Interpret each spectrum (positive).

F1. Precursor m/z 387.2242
over 30%: m/z 173.092 [C7H13N2O3+] 116.071 [C5H10NO2+] 86.097 [C5H12N+]
10 to 30%: m/z 211.156 [C10H19N4O+] 187.144 [C9H19N2O2+] 274.187 370.245 112.087 [C5H10N3+] 225.171 [C11H21N4O+] 157.108 [C6H13N4O+] 288.203 169.134 [C9H17N2O+] 203.103 [C8H15N2O4+] 257.160
up to 10%: m/z 215.139 [C10H19N2O3+] 183.149 [C10H19N2O+] 217.119 [C9H17N2O4+] 274.141
-> Ion C17H31N4O6+, likely [M+H]+ of C17H30N4O6; structure open. Confidence 0.74. RT 2.6 min.
Possible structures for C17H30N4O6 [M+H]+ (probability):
4% CCC(C)C(NC(=O)C(N)C(C)O)C(=O)NCC(=O)N1CCCC1C(=O)O (in silico)
3% CC(C)CC(N)C(=O)NC(C(=O)NCC(=O)N1CCCC1C(=O)O)C(C)O (in silico)
3% CCC(C)C(N)C(=O)NC(C(=O)NCC(=O)N1CCCC1C(=O)O)C(C)O (in silico)
90% other

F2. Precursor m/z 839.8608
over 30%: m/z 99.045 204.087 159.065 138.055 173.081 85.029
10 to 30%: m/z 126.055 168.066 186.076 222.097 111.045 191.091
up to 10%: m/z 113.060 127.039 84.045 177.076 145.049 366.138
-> Fragments with one fitting formula: 168.066 C8H10NO3+, 138.055 C7H8NO2+, 127.039 C6H7O3+, 126.055 C6H8NO2+, 113.060 C6H9O2+, 111.045 C6H7O2+, 99.045 C5H7O2+, 85.029 C4H5O2+, 84.045 C4H6NO+. RT 2.3 min.

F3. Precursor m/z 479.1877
over 30%: m/z 138.055 [C7H8NO2+] 204.087 [C8H14NO5+]
10 to 30%: m/z 168.066 [C8H10NO3+] 186.076 [C8H12NO4+] 126.055 [C6H8NO2+] 144.066 [C6H10NO3+]
up to 10%: m/z 237.121 84.045 [C4H6NO+] 96.045 [C5H6NO+] 98.060 316.938 140.068
-> [M+H-H2O]+ of C19H32N2O13; probably (NAG)(NAM)-None, CC(=O)NC1C(OC2C(CO)OC(O)C(NC(C)=O)C2OC(C)C(=O)O)OC(CO)C(O)C1O or a near isomer. Class: Organooxygen compounds. Confidence 0.82. RT 1.4 min.
Possible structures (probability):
48% (NAG)(NAM)-None, CC(=O)NC1C(OC2C(CO)OC(O)C(NC(C)=O)C2OC(C)C(=O)O)OC(CO)C(O)C1O as [M+H-H2O]+
7% (NAG)(anNAM)-None, CC(=O)NC1C(OC2C3COC(O3)C(NC(C)=O)C2OC(C)C(=O)O)OC(CO)C(O)C1O as [M+H]+
7% beta-MurNAc-(1->4)-GlcpNAc, CC(=O)NC1C(O)OC(CO)C(OC2OC(CO)C(O)C(OC(C)C(=O)O)C2NC(C)=O)C1O as [M+H-H2O]+
3% CC(=O)NC1C(OC(=O)C(C)OC2C(O)C(CO)OC(O)C2NC(C)=O)OC(CO)C(O)C1O as [M+H-H2O]+
35% other

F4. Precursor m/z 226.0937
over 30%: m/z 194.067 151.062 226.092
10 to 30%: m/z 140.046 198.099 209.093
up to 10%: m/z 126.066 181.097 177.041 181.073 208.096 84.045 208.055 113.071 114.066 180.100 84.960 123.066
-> Mass differences fit CO to 198.099, CH4O to 194.067, C2H5NO2 to 151.062. Formula candidates: C8H12N5O3+ (72% of fragment height). Top candidate: [M+H]+ of C8H11N5O3. Assuming C8H12N5O3+: main product ions: 198.099 C7H12N5O2+, 194.067 C7H8N5O2+, 181.073 C7H9N4O2+, 177.041 C7H5N4O2+, 151.062 C6H7N4O+, 140.046 C5H6N3O2+, 126.066 C5H8N3O+, 84.045 C4H6NO+. RT 1.2 min.

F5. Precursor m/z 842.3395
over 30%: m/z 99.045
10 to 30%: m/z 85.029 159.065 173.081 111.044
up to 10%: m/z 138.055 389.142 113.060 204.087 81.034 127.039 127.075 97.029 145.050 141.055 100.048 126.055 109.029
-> Fragments with one fitting formula: 138.055 C7H8NO2+, 113.060 C6H9O2+, 111.044 C6H7O2+, 99.045 C5H7O2+, 85.029 C4H5O2+, 81.034 C5H5O+. RT 2.3 min.

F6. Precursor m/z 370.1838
over 30%: m/z 283.115 [C12H20NaO6+ (loss of C4H9NO)] 370.185 [C16H29NNaO7+ (precursor)]
10 to 30%: m/z 155.068 [C6H12NaO3+]
up to 10%: m/z 311.110 [C13H20NaO7+ (loss of C3H9N)] 267.120 [C12H20NaO5+]
-> Best ion formula, uncertain: C16H29NNaO7+. Another ion of the same compound would help confirm this. Confidence 0.64. RT 2.3 min.

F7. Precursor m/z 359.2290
over 30%: m/z 129.102 [C6H13N2O+] 84.081 [C5H10N+] 86.097 [C5H12N+]
10 to 30%: m/z 143.118 [C7H15N2O+] 189.124 [C8H17N2O3+] 199.181 [C11H23N2O+] 171.113 [C8H15N2O2+] 185.165 [C10H21N2O+]
up to 10%: m/z 133.061 [C4H9N2O3+] 228.170 [C11H22N3O2+] 183.149 [C10H19N2O+] 227.175 [C12H23N2O2+] 246.146 [C10H20N3O4+] 213.160 [C11H21N2O2+] 101.108 197.166 225.160 231.171
-> Tentatively Ile-Leu-Asn, CCC(C)C(N)C(=O)NC(CC(C)C)C(=O)NC(CC(N)=O)C(=O)O or a related isomer (C16H30N4O5, [M+H]+). Class: Polypeptides. Confidence 0.50. RT 2.3 min.
Possible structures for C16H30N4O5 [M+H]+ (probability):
5% Ile-Leu-Asn, CCC(C)C(N)C(=O)NC(CC(C)C)C(=O)NC(CC(N)=O)C(=O)O
4% Leu-Ile-Asn, CCC(C)C(NC(=O)C(N)CC(C)C)C(=O)NC(CC(N)=O)C(=O)O
4% Leu-Leu-Asn, CC(C)CC(N)C(=O)NC(CC(C)C)C(=O)NC(CC(N)=O)C(=O)O
3% Ile-Ile-Asn, CCC(C)C(N)C(=O)NC(C(=O)NC(CC(N)=O)C(=O)O)C(C)CC
84% other

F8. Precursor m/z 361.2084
over 30%: m/z 187.144 [C9H19N2O2+] 86.097 [C5H12N+]
10 to 30%: m/z 215.139 [C10H19N2O3+] 101.072 [C4H9N2O+] 173.129 [C8H17N2O2+]
up to 10%: m/z 143.118 [C7H15N2O+] 85.029 [C4H5O2+] 142.123 [C8H16NO+] 161.093 [C6H13N2O3+] 147.077 [C5H11N2O3+] 146.053 201.124 157.134 272.161 186.169 361.207 [C15H29N4O6+ (precursor)] 127.039 97.029
-> Ion C15H29N4O6+, likely [M+H]+ of C15H28N4O6; structure open. Confidence 0.78. RT 2.1 min.
Possible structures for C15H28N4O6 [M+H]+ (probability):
11% Leu-Thr-Gln, CC(C)CC(N)C(=O)NC(C(=O)NC(CCC(N)=O)C(=O)O)C(C)O
7% Thr-Ile-Gln, CCC(C)C(NC(=O)C(N)C(C)O)C(=O)NC(CCC(N)=O)C(=O)O
3% CCC(C)C(NC(=O)C(N)C(C)O)C(=O)NCC(=O)NC(C)C(=O)O (in silico)
79% other

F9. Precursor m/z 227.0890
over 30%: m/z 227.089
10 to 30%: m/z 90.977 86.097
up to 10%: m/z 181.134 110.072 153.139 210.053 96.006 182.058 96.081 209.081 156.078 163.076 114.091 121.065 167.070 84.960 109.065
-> Fragments with one fitting formula: 110.072 C5H8N3+, 96.081 C6H10N+. RT 2.6 min.

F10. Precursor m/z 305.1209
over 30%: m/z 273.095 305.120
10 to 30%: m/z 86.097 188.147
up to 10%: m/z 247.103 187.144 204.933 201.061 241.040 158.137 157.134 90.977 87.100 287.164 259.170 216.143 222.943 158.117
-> Mass differences fit CH4O to 273.095. Fragments with one fitting formula: 86.097 C5H12N+. RT 1.6 min.

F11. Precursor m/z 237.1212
over 30%: m/z 237.122 [C10H18N2NaO3+ (precursor)] 138.053 [C5H9NNaO2+ (loss of C5H9NO)] 140.068 [C5H11NNaO2+ (loss of C5H7NO)]
up to 10%: m/z 177.092 191.143 219.139 219.101 177.128 149.096 [C10H13O+ (loss of H5N2NaO2)] 107.086 [C8H11+] 163.112 191.022 191.107 173.132 105.070 [C8H9+] 173.012 159.081 81.071 [C6H9+]
-> Ion C10H18N2NaO3+, likely [M+Na]+ of C10H18N2O3; structure open. Class: Carboxylic acids and derivatives. This scan alone may not settle the call. Confidence 0.92. RT 1.2 min.
Possible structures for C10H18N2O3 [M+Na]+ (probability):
8% H-Pro-Val-OH, CC(C)C(NC(=O)C1CCCN1)C(=O)O
6% Valylproline, CC(C)C(N)C(=O)N1CCCC1C(=O)O
86% other

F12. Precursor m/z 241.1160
over 30%: m/z 241.117 [C9H18N2NaO4+ (precursor)] 128.032 [C3H7NNaO3+]
up to 10%: m/z 223.107 194.983 211.106 [C8H16N2NaO3+ (loss of CH2O)] 196.127 127.051 181.086 119.086 [C9H11+] 223.130 95.050 107.085 213.126 136.076 121.101 129.103 135.118 181.123
-> Best ion formula, uncertain: C9H18N2NaO4+. Class: Carboxylic acids and derivatives. Confidence 0.62. RT 1.7 min.

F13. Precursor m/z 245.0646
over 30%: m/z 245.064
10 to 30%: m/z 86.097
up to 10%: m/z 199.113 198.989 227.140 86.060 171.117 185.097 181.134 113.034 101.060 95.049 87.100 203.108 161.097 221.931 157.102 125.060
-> Ion formula C9H10N4NaO3+; adduct and structure open. Another ion of the same compound would help confirm this. RT 2.6 min.

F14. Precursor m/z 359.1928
over 30%: m/z 185.092 [C8H13N2O3+] 104.071 [C4H10NO2+] 129.102 [C6H13N2O+] 175.108 [C7H15N2O3+]
10 to 30%: m/z 143.082 [C6H11N2O2+] 115.087 [C5H11N2O+] 86.097 [C5H12N+] 256.129 [C11H18N3O4+] 114.055 [C5H8NO2+]
up to 10%: m/z 157.097 [C7H13N2O2+] 84.081 [C5H10N+] 199.180 [C11H23N2O+] 86.061 [C4H8NO+] 228.135 [C10H18N3O3+] 185.165 291.108 217.155 242.187
-> Ion C15H27N4O6+, likely [M+H]+ of C15H26N4O6; structure open. Class: Carboxylic acids and derivatives. Confidence 0.82. RT 2.7 min.
Possible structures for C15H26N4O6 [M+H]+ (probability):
34% COC(=O)C(C)NC(=O)C(C)NC(=O)C(C)NC(=O)C(C)NC(C)=O
5% prolylaspartyllysine, NCCCCC(NC(=O)C(CC(=O)O)NC(=O)C1CCCN1)C(=O)O
61% other

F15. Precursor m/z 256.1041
over 30%: m/z 256.104 [C9H14N5O4+ (precursor)] 224.078 [C8H10N5O3+ (loss of CH4O)] 196.083 [C7H10N5O2+ (loss of C2H4O2)] 75.045 [C3H7O2+] 173.067 [C5H9N4O3+ (loss of C4H5NO)] 141.041 [C4H5N4O2+] 156.077 [C6H10N3O2+] 181.059 [C6H7N5O2+•]
10 to 30%: m/z 127.062 [C4H7N4O+] 181.073 [C7H9N4O2+ (loss of C2H5NO2)] 155.057 [C5H7N4O2+] 232.928 153.077 [C6H9N4O+] 228.109 [C8H14N5O3+ (loss of CO)] 182.069 [C8H10N2O3+•]
up to 10%: m/z 138.054 [C5H6N4O+•] 197.067 [C7H9N4O3+ (loss of C2H5NO)] 128.082 [C5H10N3O+]
-> Ion C9H14N5O4+, likely [M+H]+ of C9H13N5O4; structure open. Confidence 0.82. RT 2.2 min.

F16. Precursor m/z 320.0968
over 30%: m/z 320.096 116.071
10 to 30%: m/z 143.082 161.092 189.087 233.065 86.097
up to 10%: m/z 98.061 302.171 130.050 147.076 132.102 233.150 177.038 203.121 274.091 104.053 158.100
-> Mass differences fit CH2O2 to 274.091. Fragments with one fitting formula: 161.092 C6H13N2O3+, 147.076 C5H11N2O3+, 143.082 C6H11N2O2+, 132.102 C6H14NO2+, 130.050 C5H8NO3+, 116.071 C5H10NO2+, 98.061 C5H8NO+, 86.097 C5H12N+. RT 2.2 min.

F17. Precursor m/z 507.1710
over 30%: m/z 265.080 [C10H14N2NaO5+]
10 to 30%: m/z 149.032 [C5H6N2NaO2+] 293.073 [C8H13N4O8+]
up to 10%: m/z 275.063 [C8H11N4O7+] 391.110 139.037 320.071
-> Tentatively Thymidine, Cc1cn(C2CC(O)C(CO)O2)c(=O)[nH]c1=O or a related isomer (C10H14N2O5, [2M+Na]+). Another ion of the same compound would help confirm this. Confidence 0.51. RT 1.4 min.

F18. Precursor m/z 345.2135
over 30%: m/z 86.097 [C5H12N+] 157.134 [C8H17N2O+]
10 to 30%: m/z 129.102 [C6H13N2O+] 182.129 [C9H16N3O+] 183.113 [C9H15N2O2+] 118.087 [C5H12NO2+] 189.124 [C8H17N2O3+] 185.129 [C9H17N2O2+] 157.098 [C7H13N2O2+] 116.071 [C5H10NO2+] 161.092 [C6H13N2O3+] 327.203 [C15H27N4O4+ (loss of H2O)] 203.140 [C9H19N2O3+]
up to 10%: m/z 210.124 [C10H16N3O2+] 115.087 [C5H11N2O+] 200.139 [C9H18N3O2+] 211.144 [C11H19N2O2+] 256.165 [C12H22N3O3+ (loss of C3H7NO2)]
-> Ion C15H29N4O5+, likely [M+H]+ of C15H28N4O5; structure open. Confidence 0.86. RT 2.3 min.

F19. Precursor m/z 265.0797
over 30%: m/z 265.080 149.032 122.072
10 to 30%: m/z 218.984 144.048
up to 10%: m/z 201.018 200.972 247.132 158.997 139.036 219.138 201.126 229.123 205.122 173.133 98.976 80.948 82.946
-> Tentatively Thymidine, Cc1cn(C2CC(O)C(CO)O2)c(=O)[nH]c1=O or a related isomer (C10H14N2O5, [M+Na]+). RT 1.6 min.

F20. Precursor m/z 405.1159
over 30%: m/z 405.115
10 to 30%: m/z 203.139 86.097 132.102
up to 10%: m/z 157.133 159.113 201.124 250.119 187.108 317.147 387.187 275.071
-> Fragments with one fitting formula: 159.113 C7H15N2O2+, 132.102 C6H14NO2+, 86.097 C5H12N+. RT 1.9 min.

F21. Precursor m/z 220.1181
over 30%: m/z 90.056 [C3H8NO2+] 202.108 [C9H16NO4+ (loss of H2O)] 220.117 [C9H18NO5+ (precursor)] 133.106 184.097 [C9H14NO3+ (loss of 2 H2O)]
10 to 30%: m/z 174.132 86.097 [C5H12N+] 202.145 132.102 [C6H14NO2+ (loss of C3H4O3)] 87.100 116.035 [C4H6NO3+] 124.076 [C7H10NO+ (loss of C2H8O4)]
up to 10%: m/z 146.082 [C6H12NO3+ (loss of C3H6O2)] 142.086 [C7H12NO2+ (loss of C2H6O3)] 85.065 [C5H9O+] 103.076 [C5H11O2+] 146.069 133.038
-> Tentatively pantothenic acid, CC(C)(CO)C(O)C(=O)NCCC(=O)O (C9H17NO5, [M+H]+). Confidence 0.58. RT 1.6 min.
Possible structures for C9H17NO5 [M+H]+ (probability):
58% pantothenic acid, CC(C)(CO)C(O)C(=O)NCCC(=O)O
42% other

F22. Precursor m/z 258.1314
over 30%: m/z 171.063 [C6H12NaO4+ (loss of C4H9NO)] 258.131 [C10H21NNaO5+ (precursor)]
10 to 30%: m/z 155.068 [C6H12NaO3+] 216.951 234.961 84.960
-> Best ion formula, uncertain: C10H21NNaO5+. Confidence 0.63. RT 1.6 min.

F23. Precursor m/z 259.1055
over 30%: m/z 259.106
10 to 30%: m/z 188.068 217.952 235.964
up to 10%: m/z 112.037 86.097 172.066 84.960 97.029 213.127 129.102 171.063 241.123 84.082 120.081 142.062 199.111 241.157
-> Ion formula C12H16N2NaO3+; adduct and structure open. Another ion of the same compound would help confirm this. RT 2.5 min.

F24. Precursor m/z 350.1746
over 30%: m/z 138.055 [C7H8NO2+]
10 to 30%: m/z 219.080 [C8H15N2O3S+] 202.053 [C8H12NO3S+] 286.177 [C13H24N3O4+ (loss of CH4OS)] 127.087 [C6H11N2O+]
up to 10%: m/z 116.071 [C5H10NO2+] 191.085 [C7H15N2O2S+] 136.076 [C8H10NO+] 215.139 [C10H19N2O3+] 86.097 [C5H12N+] 236.149 [C10H22NO5+] 279.138 [C11H23N2O4S+ (loss of C3H5NO)] 350.173 [C14H28N3O5S+ (precursor)] 197.129 207.113 233.131 173.093 155.081
-> Ion C14H28N3O5S+, likely [M+H]+ of C14H27N3O5S; structure open. Confidence 0.81. RT 2.5 min.

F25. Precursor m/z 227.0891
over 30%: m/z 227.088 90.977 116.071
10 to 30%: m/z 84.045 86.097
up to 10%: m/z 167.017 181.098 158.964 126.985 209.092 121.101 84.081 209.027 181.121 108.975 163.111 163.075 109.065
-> Fragments with one fitting formula: 116.071 C5H10NO2+, 84.081 C5H10N+, 84.045 C4H6NO+. RT 1.7 min.

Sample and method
Source given for the study: environmental samples
Instrument: Q Exactive
Preparation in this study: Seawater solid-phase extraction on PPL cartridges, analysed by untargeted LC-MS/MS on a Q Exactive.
Material: coastal sea water DOM
Extract: PPL solid-phase extraction
Study: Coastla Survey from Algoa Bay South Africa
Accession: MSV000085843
